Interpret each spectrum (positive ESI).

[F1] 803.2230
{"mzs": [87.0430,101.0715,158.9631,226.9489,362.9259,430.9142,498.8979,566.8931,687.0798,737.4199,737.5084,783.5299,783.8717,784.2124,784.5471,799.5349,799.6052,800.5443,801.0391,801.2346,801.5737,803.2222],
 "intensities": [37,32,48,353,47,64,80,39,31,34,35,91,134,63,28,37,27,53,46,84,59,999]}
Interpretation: Small ions: 101.0715 C4H9N2O+, 87.0430 C4H7O2+. No confident formula. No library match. RT = 611 s

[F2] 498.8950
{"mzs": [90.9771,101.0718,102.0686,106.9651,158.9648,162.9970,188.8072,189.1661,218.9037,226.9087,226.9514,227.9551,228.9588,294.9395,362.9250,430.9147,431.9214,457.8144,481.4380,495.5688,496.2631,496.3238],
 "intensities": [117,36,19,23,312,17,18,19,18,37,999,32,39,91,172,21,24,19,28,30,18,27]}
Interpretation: Likely inorganic or metal-containing ion. Estimated probability 0.80. RT = 607 s

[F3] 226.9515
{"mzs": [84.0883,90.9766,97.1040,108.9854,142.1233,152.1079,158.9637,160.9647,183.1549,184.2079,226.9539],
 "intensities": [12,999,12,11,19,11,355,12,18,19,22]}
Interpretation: Probably not a sample metabolite as such: salt cluster ion, C3HO4F3Na3+. Estimated probability 0.97. RT = 610 s

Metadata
Sample origin: Homo sapiens
Mass spectrometer: maXis
Material: feces
Project: Danone fermentation study
